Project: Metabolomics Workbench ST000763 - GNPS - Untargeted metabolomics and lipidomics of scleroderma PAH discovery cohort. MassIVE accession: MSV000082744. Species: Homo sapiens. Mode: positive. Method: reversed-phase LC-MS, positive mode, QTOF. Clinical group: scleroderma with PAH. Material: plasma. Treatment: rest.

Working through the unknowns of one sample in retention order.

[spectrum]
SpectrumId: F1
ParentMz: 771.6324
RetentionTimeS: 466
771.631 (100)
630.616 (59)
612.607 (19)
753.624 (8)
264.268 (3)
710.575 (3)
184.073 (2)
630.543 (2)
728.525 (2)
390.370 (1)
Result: Mass differences fit H2O to 753.624, C2H8NO4P to 630.616.

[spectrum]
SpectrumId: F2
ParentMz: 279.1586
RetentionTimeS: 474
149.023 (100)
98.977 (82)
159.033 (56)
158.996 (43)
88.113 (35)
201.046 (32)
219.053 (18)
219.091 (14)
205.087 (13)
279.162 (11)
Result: Probably not a sample metabolite as such: calcium adduct ion, CaC10H27N2O4+. Confidence 0.73.

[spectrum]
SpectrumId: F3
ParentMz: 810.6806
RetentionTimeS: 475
792.669 (100) C48H90NO7+ (loss of H2O)
810.669 (92)
630.617 (46) C42H80NO2+ (loss of C6H12O6)
264.267 (19) C18H34N+
612.604 (13)
751.577 (7)
648.625 (6) C42H82NO3+ (loss of C6H10O5)
184.072 (3)
627.585 (3)
614.626 (2)
Result: Tentatively the lipid HexCer 42:2;O2 (C48H91NO8, [M+H]+). Confidence 0.55.

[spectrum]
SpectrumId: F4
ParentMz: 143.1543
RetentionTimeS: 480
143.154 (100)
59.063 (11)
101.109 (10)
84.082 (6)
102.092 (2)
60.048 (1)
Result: Ion formula probably C8H19N2+. Another ion of the same compound would help confirm this.

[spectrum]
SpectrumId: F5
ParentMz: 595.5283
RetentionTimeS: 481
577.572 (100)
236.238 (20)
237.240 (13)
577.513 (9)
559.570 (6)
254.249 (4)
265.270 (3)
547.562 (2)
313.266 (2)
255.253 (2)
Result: Ion formula probably C37H71O5+. Some main peaks are unassigned, so the spectrum may be mixed.

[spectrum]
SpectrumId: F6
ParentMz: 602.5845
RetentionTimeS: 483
602.586 (100) precursor
262.253 (30) C18H32N+
584.579 (7) C40H74NO+ (loss of H2O)
88.114 (6)
280.262 (5)
264.268 (3) C18H34N+
250.253 (3) C17H32N+
572.577 (2) C39H74NO+ (loss of CH2O)
340.364 (1)
252.270 (1)
Result: Tentatively the lipid Cer 40:2;O2 (C40H77NO3, [M+H-H2O]+). Confidence 0.65.

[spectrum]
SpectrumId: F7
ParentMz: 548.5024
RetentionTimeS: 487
475.414 (100) C31H55O3+ (loss of C4H11N)
419.352 (85) C27H47O3+ (loss of C8H19N)
548.502 (81) precursor
149.059 (42) C9H9O2+
167.071 (21) C9H11O3+
107.050 (16) C7H7O+
531.474 (15) C35H63O3+ (loss of NH3)
163.113 (6) C11H15O+
205.123 (4)
219.174 (3)
Result: [M+NH4]+ of C35H62O3; probably Irganox 1076, CCCCCCCCCCCCCCCCCCOC(=O)CCc1cc(C(C)(C)C)c(O)c(C(C)(C)C)c1 or a near isomer. Confidence 0.87.
Chance of each structure for C35H62O3 [M+NH4]+: Irganox 1076, CCCCCCCCCCCCCCCCCCOC(=O)CCc1cc(C(C)(C)C)c(O)c(C(C)(C)C)c1, p=0.39 | octadecyl 3-(2,3-ditert-butyl-4-hydroxyphenyl)propanoate, CCCCCCCCCCCCCCCCCCOC(=O)CCc1ccc(O)c(C(C)(C)C)c1C(C)(C)C, p=0.03 | other, p=0.58

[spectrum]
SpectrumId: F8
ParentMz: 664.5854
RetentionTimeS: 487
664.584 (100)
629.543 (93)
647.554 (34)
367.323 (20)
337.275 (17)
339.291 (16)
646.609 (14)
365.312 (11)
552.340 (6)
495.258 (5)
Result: The ion is C41H78NO5+.

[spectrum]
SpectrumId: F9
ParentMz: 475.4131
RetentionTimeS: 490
419.354 (100) C27H47O3+ (loss of C4H8)
167.071 (62) C9H11O3+
149.060 (49) C9H9O2+
475.417 (40) precursor
445.833 (37)
427.316 (34)
307.115 (20)
107.049 (20) C7H7O+
363.176 (18)
163.112 (17) C11H15O+
Result: C31H55O3+; most likely C31H54O3 as [M+H]+. No structure assigned. Likely class: Fatty Acyls. A better scan would help confirm this. Confidence 0.91.
Chance of each structure for C31H54O3 [M+H]+: octadecyl 3-(3-tert-butyl-4-hydroxyphenyl)propanoate, CCCCCCCCCCCCCCCCCCOC(=O)CCc1ccc(O)c(C(C)(C)C)c1, p=0.41 | tetradecyl 3-(3,5-ditert-butyl-4-hydroxyphenyl)propanoate, CCCCCCCCCCCCCCOC(=O)CCc1cc(C(C)(C)C)c(O)c(C(C)(C)C)c1, p=0.09 | octadecyl 3-(3-butan-2-yl-4-hydroxyphenyl)propanoate, CCCCCCCCCCCCCCCCCCOC(=O)CCc1ccc(O)c(C(C)CC)c1, p=0.06 | octadecyl 3-(2-tert-butyl-4-hydroxyphenyl)propanoate, CCCCCCCCCCCCCCCCCCOC(=O)CCc1ccc(O)cc1C(C)(C)C, p=0.05 | CC(C)CCCCCCCCCCCOC(=O)CCc1cc(C(C)(C)C)c(O)c(C(C)(C)C)c1, p=0.03 | other, p=0.36

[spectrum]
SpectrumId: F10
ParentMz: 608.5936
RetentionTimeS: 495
590.587 (100) C39H76NO2+ (loss of H2O)
236.238 (31) C16H30N+
608.598 (28) precursor
250.253 (8) C17H32N+
572.578 (8) C39H74NO+ (loss of 2 H2O)
254.248 (5) C16H32NO+
224.238 (3)
560.572 (2)
354.371 (1)
Result: Tentatively the lipid Cer 39:1;O2 (C39H77NO3, [M+H]+). Confidence 0.62.

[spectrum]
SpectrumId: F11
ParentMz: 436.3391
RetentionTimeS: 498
436.343 (100) precursor
391.285 (44) C24H39O4+ (loss of C2H7N)
149.022 (39) C8H5O3+
88.114 (11)
279.159 (9) C16H23O4+ (loss of C10H23N)
167.033 (9) C8H7O4+
419.315 (6) C26H43O4+ (loss of NH3)
275.169 (4)
352.205 (4)
293.176 (3) C17H25O4+ (loss of C9H21N)
Result: The ion is C26H46NO4+. A better scan would help confirm this. Confidence 0.92.

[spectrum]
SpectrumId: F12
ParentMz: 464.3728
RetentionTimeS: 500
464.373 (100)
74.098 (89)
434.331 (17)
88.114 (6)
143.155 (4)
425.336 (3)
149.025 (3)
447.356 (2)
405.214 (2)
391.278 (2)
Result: Ion formula probably C28H50NO4+. A better scan would help confirm this.

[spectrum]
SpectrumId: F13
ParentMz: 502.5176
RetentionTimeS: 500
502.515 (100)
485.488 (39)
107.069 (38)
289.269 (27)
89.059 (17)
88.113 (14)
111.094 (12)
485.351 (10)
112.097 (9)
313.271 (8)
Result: Low-mass fragments fit 107.069 C4H11O3+, 89.059 C4H9O2+, 88.113 C5H14N+. Commonly read as 89.059 (polyethylene glycol unit), though other structures fit.

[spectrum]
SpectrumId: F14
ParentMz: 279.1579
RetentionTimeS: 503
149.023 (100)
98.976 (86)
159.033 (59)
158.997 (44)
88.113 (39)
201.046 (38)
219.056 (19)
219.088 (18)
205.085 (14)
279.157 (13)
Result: Probably not a sample metabolite as such: calcium adduct ion, CaC10H27N2O4+. Confidence 0.73.

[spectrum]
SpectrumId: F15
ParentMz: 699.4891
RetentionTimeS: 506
699.492 (100) precursor
370.355 (29)
601.514 (20) C37H70NaO4+ (loss of H3PO4)
369.352 (19)
579.538 (16) C35H72NaO4+ (loss of C2HO4P)
664.574 (8)
295.230 (3) C18H31O3+
681.602 (3)
296.230 (2)
681.673 (2)
Result: Probably PA 34:0, C37H73O8P, as [M+Na]+. Confidence 0.82.

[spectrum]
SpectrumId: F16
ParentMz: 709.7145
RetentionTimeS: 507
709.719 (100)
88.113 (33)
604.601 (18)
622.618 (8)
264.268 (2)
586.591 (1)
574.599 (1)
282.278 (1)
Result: Low-mass fragments fit 88.113 C5H14N+. Ranked ion formulas (unconfirmed): C45H93N2O3+ (score 0.10, explains 63%).

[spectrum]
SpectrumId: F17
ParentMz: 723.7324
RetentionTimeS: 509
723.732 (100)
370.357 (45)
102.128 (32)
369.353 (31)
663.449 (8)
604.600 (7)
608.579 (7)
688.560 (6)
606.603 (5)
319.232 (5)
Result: Low-mass fragments fit 102.128 C6H16N+. Ranked ion formulas (unconfirmed): C46H95N2O3+ (score 0.37, explains 57%).

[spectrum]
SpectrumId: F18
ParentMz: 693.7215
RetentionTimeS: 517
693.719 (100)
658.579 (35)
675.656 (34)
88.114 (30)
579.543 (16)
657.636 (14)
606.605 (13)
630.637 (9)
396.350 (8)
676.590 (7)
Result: Reads as inorganic or metal-containing ion. A better scan would help confirm this. Confidence 0.78.

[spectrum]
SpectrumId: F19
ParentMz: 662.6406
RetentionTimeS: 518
644.633 (100) C43H82NO2+ (loss of H2O)
662.639 (39) precursor
264.269 (26) C18H34N+
278.284 (10) C19H36N+
626.623 (9) C43H80NO+ (loss of 2 H2O)
282.279 (4) C18H36NO+
614.628 (3)
429.373 (2)
445.372 (2)
252.267 (2)
Result: Tentatively the lipid Cer 43:2;O2 (C43H83NO3, [M+H]+). Confidence 0.58.

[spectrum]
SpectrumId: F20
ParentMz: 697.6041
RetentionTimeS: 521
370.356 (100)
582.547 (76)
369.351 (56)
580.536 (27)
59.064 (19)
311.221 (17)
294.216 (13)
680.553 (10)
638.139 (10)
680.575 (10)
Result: Reads as inorganic or metal-containing ion. A better scan would help confirm this. Confidence 0.78.

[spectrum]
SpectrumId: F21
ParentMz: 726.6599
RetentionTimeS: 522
726.657 (100) precursor
88.114 (27) C5H14N+
371.362 (6)
310.307 (5)
308.289 (5)
369.350 (5) C27H45+
639.630 (4) C41H83O4+ (loss of C3H5NO2)
102.128 (4) C6H16N+
691.575 (4)
370.353 (3)
Result: Ion formula probably C44H88NO6+. A better scan would help confirm this. Confidence 0.75.

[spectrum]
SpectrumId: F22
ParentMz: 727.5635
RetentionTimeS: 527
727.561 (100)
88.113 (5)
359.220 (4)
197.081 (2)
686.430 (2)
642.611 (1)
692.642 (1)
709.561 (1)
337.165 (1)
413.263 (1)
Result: Ion formula probably C47H76NaO4+. Another ion of the same compound would help confirm this.

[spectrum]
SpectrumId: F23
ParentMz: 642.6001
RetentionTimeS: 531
607.566 (100) C39H75O4+ (loss of H2O + NH3)
642.605 (20) precursor
341.306 (14) C21H41O3+
625.578 (3)
369.340 (1)
Result: Ion formula probably C39H80NO5+.

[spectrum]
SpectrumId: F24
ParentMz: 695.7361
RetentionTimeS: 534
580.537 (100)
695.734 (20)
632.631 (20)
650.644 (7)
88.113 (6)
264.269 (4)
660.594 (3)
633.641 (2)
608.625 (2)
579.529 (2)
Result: Reads as inorganic or metal-containing ion. Confidence 0.80.

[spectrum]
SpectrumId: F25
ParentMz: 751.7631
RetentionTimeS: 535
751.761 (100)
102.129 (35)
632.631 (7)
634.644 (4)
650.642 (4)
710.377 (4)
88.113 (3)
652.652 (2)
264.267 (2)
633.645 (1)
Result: Low-mass fragments fit 102.129 C6H16N+, 88.113 C5H14N+. Ranked ion formulas (unconfirmed): C48H99N2O3+ (score 0.16, explains 56%).

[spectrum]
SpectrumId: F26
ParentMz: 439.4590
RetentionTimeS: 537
88.113 (100) C5H14N+
439.462 (72) precursor
352.357 (25) C23H46NO+ (loss of C5H13N)
102.129 (11) C6H16N+
240.151 (11)
352.230 (10)
338.201 (8)
239.146 (6)
398.296 (5)
422.362 (4)
Result: Ion formula probably C28H59N2O+. A better scan would help confirm this. Confidence 0.75.

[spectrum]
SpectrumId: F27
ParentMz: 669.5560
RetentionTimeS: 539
669.557 (100) precursor
369.352 (61) C27H45+
301.217 (5) C20H29O2+
161.132 (3) C12H17+
634.592 (3)
367.336 (3) C27H43+
243.211 (2)
651.671 (2)
175.148 (2)
233.226 (1)
Result: Tentatively CC(C=CC1=C(C)CCCC1(C)C)=CC=CC(C)=CC(=O)OC1CCC2(C)C(=CCC3C2CCC2(C)C(C(C)CCCC(C)C)CCC32)C1 or a related isomer (C47H72O2, [M+H]+). Confidence 0.50.
Chance of each structure for C47H72O2 [M+H]+: CC(C=CC1=C(C)CCCC1(C)C)=CC=CC(C)=CC(=O)OC1CCC2(C)C(=CCC3C2CCC2(C)C(C(C)CCCC(C)C)CCC32)C1, p=0.26 | CC(C=CC1=C(C)CCCC1(C)C)=CC=CC(C)=CC(=O)OC1CCC2(C)C(=CCC3C4CC(C(C)CCCC(C)C)CC4(C)CCC32)C1, p=0.11 | other, p=0.63

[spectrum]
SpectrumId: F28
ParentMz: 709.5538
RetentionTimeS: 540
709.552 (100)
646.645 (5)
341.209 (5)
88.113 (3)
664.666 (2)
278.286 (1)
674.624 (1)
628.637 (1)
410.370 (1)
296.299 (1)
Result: The ion is C47H74NaO3+. Another ion of the same compound would help confirm this.

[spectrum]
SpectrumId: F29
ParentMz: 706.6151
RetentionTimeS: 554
369.350 (100) C27H45+
706.615 (54) precursor
671.572 (36)
367.337 (19) C27H43+
688.686 (12)
681.629 (9)
688.604 (4) C47H78NO2+ (loss of H2O)
303.228 (4)
147.118 (4)
591.577 (3)
Result: Probably CE 20:4;O, C47H76O3, as [M+NH4]+. A better scan would help confirm this. Confidence 0.72.

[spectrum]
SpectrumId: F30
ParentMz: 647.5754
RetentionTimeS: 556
647.574 (100) precursor
369.350 (17) C27H45+
279.231 (6) C18H31O2+
367.337 (3) C27H43+
359.298 (3)
441.289 (2)
371.292 (2) C25H39O2+
439.353 (1)
385.309 (1) C26H41O2+
277.212 (1)
Result: Tentatively the lipid CE 18:3 (C45H74O2, [M+H]+). Confidence 0.50.

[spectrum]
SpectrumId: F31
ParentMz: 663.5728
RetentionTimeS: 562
663.568 (100) precursor
369.351 (45) C27H45+
295.227 (17) C18H31O3+
277.216 (6) C18H29O2+
607.393 (5)
576.415 (5)
495.267 (4)
562.406 (4)
551.328 (3)
161.133 (2)
Result: C45H75O3+; most likely C45H74O3 as [M+H]+. No structure assigned. Confidence 0.96.
Chance of each structure for C45H74O3 [M+H]+: CCCCCc1oc(CCCCCCC(=O)OC2CCC3(C)C(=CCC4C3CCC3(C)C(C(C)CCCC(C)C)CCC43)C2)c(C)c1C, p=0.14 | other, p=0.86

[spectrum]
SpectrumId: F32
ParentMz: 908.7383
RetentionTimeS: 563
908.732 (100) precursor
597.488 (31) C39H65O4+
599.503 (17) C39H67O4+
891.709 (14) C57H95O7+ (loss of NH3)
601.519 (11) C39H69O4+
621.486 (3) C41H65O4+
613.479 (2) C39H65O5+
573.486 (2) C37H65O4+
611.467 (2) C39H63O5+
337.276 (1)
Result: C57H98NO7+; most likely C57H94O7 as [M+NH4]+. No structure assigned. Confidence 0.98.

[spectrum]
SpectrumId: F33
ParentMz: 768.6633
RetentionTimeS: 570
768.660 (100) precursor
751.636 (19) C53H83O2+ (loss of NH3)
151.075 (7) C9H11O2+
191.106 (5) C12H15O2+
750.723 (3)
533.443 (3)
149.133 (2) C11H17+
205.122 (2) C13H17O2+
397.311 (2) C27H41O2+
219.136 (2)
Result: C53H86NO2+; most likely C53H82O2 as [M+NH4]+. No structure assigned. Confidence 0.72.
Chance of each structure for C53H82O2 [M+NH4]+: plastochromanol 8, CC(C)=CCCC(C)=CCCC(C)=CCCC(C)=CCCC(C)=CCCC(C)=CCCC(C)=CCCC(C)=CCCC1(C)CCc2cc(O)c(C)c(C)c2O1, p=0.30 | plastoquinol-9, CC(C)=CCCC(C)=CCCC(C)=CCCC(C)=CCCC(C)=CCCC(C)=CCCC(C)=CCCC(C)=CCCC(C)=CCc1cc(O)c(C)c(C)c1O, p=0.17 | other, p=0.53

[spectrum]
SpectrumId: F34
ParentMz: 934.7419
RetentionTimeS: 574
934.742 (100) precursor
623.502 (31) C41H67O4+
917.724 (11) C59H97O7+ (loss of NH3)
827.666 (3)
589.477 (3)
625.521 (3) C41H69O4+
899.760 (2)
621.487 (2) C41H65O4+
874.570 (2)
857.699 (2) C57H93O5+ (loss of C2H7NO2)
Result: Ion formula probably C59H100NO7+.
